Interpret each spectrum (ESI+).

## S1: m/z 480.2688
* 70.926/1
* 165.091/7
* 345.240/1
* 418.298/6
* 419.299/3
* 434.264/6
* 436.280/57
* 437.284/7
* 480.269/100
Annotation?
Precursor loses CO2 to 436.280. Tentative formulas, best first: C24H38N3O7+ 0.17. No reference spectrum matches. Retention time: 6.9 min.

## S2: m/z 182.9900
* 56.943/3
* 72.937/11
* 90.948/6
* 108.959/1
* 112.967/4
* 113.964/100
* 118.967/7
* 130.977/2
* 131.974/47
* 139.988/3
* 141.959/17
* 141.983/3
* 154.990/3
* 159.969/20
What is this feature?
Reads as inorganic or metal-containing ion. Retention time: 7.1 min.

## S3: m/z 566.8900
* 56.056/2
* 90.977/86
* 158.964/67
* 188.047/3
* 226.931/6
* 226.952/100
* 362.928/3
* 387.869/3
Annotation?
Reads as inorganic or metal-containing ion. Retention time: 7.1 min.

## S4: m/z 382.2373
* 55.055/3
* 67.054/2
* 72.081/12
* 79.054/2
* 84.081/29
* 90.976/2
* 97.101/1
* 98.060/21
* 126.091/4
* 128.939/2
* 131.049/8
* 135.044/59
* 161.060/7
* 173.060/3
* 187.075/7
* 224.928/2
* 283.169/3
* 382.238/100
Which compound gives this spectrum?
Tentatively O=C(C=CC=CCCCCCCC=Cc1ccc2c(c1)OCO2)N1CCCC1 or a related isomer (C24H31NO3, [M+H]+). Class: Benzodioxoles. Retention time: 7.2 min.
Peak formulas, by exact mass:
382.238: C24H32NO3+ precursor
283.169: C19H23O2+ (loss of C5H9NO)
187.075: C12H11O2+ (loss of C12H21NO)
173.060: C11H9O2+
161.060: C10H9O2+
135.044: C8H7O2+
131.049: C9H7O+
126.091: C7H12NO+
98.060: C5H8NO+
84.081: C5H10N+
72.081: C4H10N+
55.055: C4H7+
Candidates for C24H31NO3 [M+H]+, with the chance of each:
19% O=C(C=CC=CCCCCCCC=Cc1ccc2c(c1)OCO2)N1CCCC1
4% CC(C)CNC(=O)C=CC=CC=CCCCCC=Cc1ccc2c(c1)OCO2 (in silico)
77% something else

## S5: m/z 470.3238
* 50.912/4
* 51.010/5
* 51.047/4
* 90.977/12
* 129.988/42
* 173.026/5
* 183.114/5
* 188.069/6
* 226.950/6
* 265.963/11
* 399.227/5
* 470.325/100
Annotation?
Composition C27H45NNaO4+; not identified further. A better scan would help confirm this. Retention time: 7.0 min.

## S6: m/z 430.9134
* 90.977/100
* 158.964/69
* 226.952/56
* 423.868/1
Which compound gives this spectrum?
Probably not a sample metabolite as such: salt cluster ion, C6H6O12Na7+. Retention time: 7.1 min.

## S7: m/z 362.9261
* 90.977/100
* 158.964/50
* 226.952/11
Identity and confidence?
Probably not a sample metabolite as such: salt cluster ion, C5H5O10Na6+. Retention time: 7.2 min.

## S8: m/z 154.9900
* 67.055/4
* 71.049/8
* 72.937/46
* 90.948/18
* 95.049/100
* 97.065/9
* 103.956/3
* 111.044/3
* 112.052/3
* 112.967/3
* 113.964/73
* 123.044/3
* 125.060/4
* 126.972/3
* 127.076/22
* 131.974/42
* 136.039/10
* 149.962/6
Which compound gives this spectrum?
Probably not a sample metabolite as such: iron adduct ion, FeC4H7N2O+. Retention time: 7.1 min.

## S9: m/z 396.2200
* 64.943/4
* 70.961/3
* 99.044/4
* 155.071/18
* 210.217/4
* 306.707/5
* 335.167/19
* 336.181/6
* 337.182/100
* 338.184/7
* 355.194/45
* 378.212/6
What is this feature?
Tentative formulas, best first: C21H34NO4S+ 0.79. If right, neutral C21H33NO4S, [M+H]+. Under C21H34NO4S+: peaks explained: 355.194 C19H31O4S+, 337.182 C19H29O3S+, 335.167 C19H27O3S+, 155.071 C8H11O3+, 99.044 C5H7O2+. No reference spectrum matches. Retention time: 6.9 min.

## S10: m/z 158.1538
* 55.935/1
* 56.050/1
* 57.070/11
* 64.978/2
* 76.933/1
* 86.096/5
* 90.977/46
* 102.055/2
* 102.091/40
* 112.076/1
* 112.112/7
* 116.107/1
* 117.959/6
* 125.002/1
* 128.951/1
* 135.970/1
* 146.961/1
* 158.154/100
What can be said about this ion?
Ion C9H20NO+, likely [M+H]+ of C9H19NO; structure open. Retention time: 7.0 min.
Peak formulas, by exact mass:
158.154: C9H20NO+ precursor
112.112: C7H14N+ (loss of C2H6O)
102.091: C5H12NO+ (loss of C4H8)
86.096: C5H12N+ (loss of C4H8O)
57.070: C4H9+ (loss of C5H11NO)

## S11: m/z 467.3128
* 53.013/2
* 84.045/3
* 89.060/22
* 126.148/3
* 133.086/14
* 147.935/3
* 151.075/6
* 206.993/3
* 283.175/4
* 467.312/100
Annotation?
Fragments with one fitting formula: 133.086 C6H13O3+, 89.060 C4H9O2+, 53.013 C2HN2+. Formula: undetermined. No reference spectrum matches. Retention time: 6.8 min.

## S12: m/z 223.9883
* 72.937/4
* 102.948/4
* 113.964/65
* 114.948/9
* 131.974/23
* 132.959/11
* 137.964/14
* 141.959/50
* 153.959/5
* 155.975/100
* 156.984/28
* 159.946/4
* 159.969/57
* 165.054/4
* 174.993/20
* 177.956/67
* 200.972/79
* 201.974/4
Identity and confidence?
Reads as inorganic or metal-containing ion. Retention time: 7.2 min.

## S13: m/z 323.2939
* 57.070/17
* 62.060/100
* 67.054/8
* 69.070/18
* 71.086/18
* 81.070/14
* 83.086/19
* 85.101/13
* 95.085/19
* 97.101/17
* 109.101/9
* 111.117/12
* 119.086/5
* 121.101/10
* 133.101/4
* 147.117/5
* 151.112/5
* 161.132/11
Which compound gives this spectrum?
Composition C21H39O2+; not identified further. Retention time: 7.0 min.
Peak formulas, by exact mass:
161.132: C12H17+ (loss of C9H22O2)
151.112: C10H15O+ (loss of C11H24O)
147.117: C11H15+ (loss of C10H24O2)
133.101: C10H13+ (loss of C11H26O2)
121.101: C9H13+
119.086: C9H11+
111.117: C8H15+
109.101: C8H13+
97.101: C7H13+
95.085: C7H11+
85.101: C6H13+
83.086: C6H11+
81.070: C6H9+
71.086: C5H11+
69.070: C5H9+
67.054: C5H7+
57.070: C4H9+

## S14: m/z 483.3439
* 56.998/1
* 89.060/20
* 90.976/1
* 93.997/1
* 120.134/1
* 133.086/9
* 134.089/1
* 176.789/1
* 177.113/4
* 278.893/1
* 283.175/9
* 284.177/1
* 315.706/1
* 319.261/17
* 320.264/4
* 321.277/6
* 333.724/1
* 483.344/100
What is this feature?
Fragments with one fitting formula: 133.086 C6H13O3+, 89.060 C4H9O2+. Formula: undetermined. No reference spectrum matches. Retention time: 7.2 min.

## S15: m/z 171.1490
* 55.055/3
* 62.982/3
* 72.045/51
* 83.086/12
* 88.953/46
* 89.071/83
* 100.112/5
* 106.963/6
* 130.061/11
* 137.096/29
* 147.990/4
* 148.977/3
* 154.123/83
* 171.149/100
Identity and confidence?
Tentatively 3-Cyclohexyl-1,1-dimethylurea, CN(C)C(=O)NC1CCCCC1 (C9H18N2O, [M+H]+). Retention time: 7.0 min.
Peak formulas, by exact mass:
171.149: C9H19N2O+ precursor
154.123: C9H16NO+ (loss of NH3)
100.112: C6H14N+ (loss of C3H5NO)
89.071: C3H9N2O+ (loss of C6H10)
83.086: C6H11+ (loss of C3H8N2O)
72.045: C3H6NO+ (loss of C6H13N)
Candidates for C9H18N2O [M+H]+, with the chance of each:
70% 3-Cyclohexyl-1,1-dimethylurea, CN(C)C(=O)NC1CCCCC1
30% something else

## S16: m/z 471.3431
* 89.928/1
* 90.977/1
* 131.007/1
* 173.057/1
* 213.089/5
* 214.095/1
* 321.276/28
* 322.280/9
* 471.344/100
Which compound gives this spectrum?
Ion C28H48NaO4+, likely [M+Na]+ of C28H48O4; structure open. Retention time: 7.2 min.
Peak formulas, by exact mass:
471.344: C28H48NaO4+ precursor
321.276: C19H38NaO2+ (loss of C9H10O2)
213.089: C12H14NaO2+
Candidates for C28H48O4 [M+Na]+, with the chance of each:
14% Cc1c(O)cc2c(c1C)OC(C)(CCCC(C)CCCC(C)(O)CCCC(C)(C)O)CC2 (in silico)
86% something else

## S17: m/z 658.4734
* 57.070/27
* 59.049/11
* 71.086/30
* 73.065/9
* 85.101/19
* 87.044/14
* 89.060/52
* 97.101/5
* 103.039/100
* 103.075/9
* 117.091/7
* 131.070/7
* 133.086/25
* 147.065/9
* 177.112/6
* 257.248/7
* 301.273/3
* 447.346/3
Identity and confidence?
Likely CCCCCCCCCCCCOCCOCCOCCOCCOCCOCCOCCOCCOCCOCC(=O)O or a close isomer (C32H64O12, [M+NH4]+). Class: Carboxylic acids and derivatives. Retention time: 6.9 min.
Peak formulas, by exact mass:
257.248: C16H33O2+
177.112: C8H17O4+
147.065: C6H11O4+
133.086: C6H13O3+
131.070: C6H11O3+
117.091: C6H13O2+
103.075: C5H11O2+
103.039: C4H7O3+
97.101: C7H13+
89.060: C4H9O2+
87.044: C4H7O2+
85.101: C6H13+
73.065: C4H9O+
71.086: C5H11+
59.049: C3H7O+
57.070: C4H9+
Candidates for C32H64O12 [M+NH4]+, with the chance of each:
70% CCCCCCCCCCCCOCCOCCOCCOCCOCCOCCOCCOCCOCCOCC(=O)O
30% something else

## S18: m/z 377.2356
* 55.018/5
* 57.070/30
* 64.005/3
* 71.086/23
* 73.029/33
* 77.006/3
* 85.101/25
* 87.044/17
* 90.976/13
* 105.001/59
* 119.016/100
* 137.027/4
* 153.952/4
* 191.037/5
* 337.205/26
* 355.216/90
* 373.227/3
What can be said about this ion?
Ion formula probably C19H37O5S+. Another ion of the same compound would help confirm this. Retention time: 7.0 min.
Peak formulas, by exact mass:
337.205: C16H33O5S+ (loss of C3H4)
191.037: C7H11O4S+ (loss of C12H26O)
119.016: C4H7O2S+
105.001: C3H5O2S+
87.044: C4H7O2+
85.101: C6H13+
73.029: C3H5O2+
71.086: C5H11+
57.070: C4H9+
55.018: C3H3O+

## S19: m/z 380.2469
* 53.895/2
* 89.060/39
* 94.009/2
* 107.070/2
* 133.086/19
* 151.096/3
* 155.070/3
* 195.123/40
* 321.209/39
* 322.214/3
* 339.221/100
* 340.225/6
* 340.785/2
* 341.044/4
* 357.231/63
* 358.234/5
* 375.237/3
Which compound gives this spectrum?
Fragments with one fitting formula: 133.086 C6H13O3+, 89.060 C4H9O2+. Formula: undetermined. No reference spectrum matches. Retention time: 6.9 min.

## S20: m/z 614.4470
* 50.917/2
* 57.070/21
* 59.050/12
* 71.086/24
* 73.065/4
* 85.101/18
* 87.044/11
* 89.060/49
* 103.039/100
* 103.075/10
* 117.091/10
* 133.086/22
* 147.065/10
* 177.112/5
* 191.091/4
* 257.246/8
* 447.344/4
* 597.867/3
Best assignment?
Likely CCCCCCCCCCCCOCCOCCOCCOCCOCCOCCOCCOCCOCC(=O)O or a close isomer (C30H60O11, [M+NH4]+). Class: Carboxylic acids and derivatives. Retention time: 6.9 min.
Peak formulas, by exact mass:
177.112: C8H17O4+
147.065: C6H11O4+
133.086: C6H13O3+
117.091: C6H13O2+
103.075: C5H11O2+
103.039: C4H7O3+
89.060: C4H9O2+
87.044: C4H7O2+
85.101: C6H13+
73.065: C4H9O+
71.086: C5H11+
59.050: C3H7O+
57.070: C4H9+
Candidates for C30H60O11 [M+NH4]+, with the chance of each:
73% CCCCCCCCCCCCOCCOCCOCCOCCOCCOCCOCCOCCOCC(=O)O
27% something else

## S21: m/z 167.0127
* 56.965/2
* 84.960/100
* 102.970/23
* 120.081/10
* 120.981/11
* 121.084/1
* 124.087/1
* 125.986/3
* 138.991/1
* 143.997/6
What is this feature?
Probably not a sample metabolite as such: calcium adduct ion, CaC5H7N2O2+. Retention time: 6.9 min.

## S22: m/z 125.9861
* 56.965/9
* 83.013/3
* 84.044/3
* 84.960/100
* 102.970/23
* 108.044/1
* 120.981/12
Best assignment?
Probably not a sample metabolite as such: calcium adduct ion, CaC3H4NO2+. Retention time: 7.0 min.

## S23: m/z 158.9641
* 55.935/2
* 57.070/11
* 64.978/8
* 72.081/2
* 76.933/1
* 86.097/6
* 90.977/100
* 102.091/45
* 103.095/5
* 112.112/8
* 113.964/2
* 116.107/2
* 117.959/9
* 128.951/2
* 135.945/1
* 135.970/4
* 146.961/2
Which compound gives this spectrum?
Reads as inorganic or metal-containing ion. A better scan would help confirm this. Retention time: 7.1 min.

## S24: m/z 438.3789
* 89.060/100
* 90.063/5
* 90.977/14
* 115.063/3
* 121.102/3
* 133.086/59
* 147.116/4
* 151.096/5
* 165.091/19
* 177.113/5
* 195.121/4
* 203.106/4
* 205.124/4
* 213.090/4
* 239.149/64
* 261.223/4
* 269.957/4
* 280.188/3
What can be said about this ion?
Ion C23H52NO6+, likely [M+NH4]+ of C23H48O6; structure open. Class: Organooxygen compounds. Retention time: 7.2 min.
Peak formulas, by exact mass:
239.149: C10H23O6+ (loss of C13H29N)
165.091: C10H13O2+
151.096: C6H15O4+
Candidates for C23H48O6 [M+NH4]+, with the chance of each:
13% 2-[2-[2-[2-(2-tridecoxyethoxy)ethoxy]ethoxy]ethoxy]ethanol, CCCCCCCCCCCCCOCCOCCOCCOCCOCCO
8% CCCCCCCCCCCC(C)OCCOCCOCCOCCOCCO (in silico)
3% CCCCCCCC(CCCCC)OCCOCCOCCOCCOCCO
76% something else

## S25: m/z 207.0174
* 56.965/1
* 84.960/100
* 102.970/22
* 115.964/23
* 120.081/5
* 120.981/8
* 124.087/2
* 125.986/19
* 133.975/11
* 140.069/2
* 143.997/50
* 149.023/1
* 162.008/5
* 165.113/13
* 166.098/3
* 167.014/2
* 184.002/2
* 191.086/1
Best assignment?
Reads as inorganic or metal-containing ion. Retention time: 7.0 min.

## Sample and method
Species: Homo sapiens
Acquired on: Q Exactive
Study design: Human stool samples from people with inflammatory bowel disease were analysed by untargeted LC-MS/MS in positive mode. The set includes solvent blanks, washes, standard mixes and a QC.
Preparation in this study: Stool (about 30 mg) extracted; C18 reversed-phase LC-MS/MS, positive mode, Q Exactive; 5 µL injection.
Clinical group: inflammatory bowel disease
Material: feces
Method: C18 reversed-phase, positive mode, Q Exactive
Title: SEED - Hyperbaric
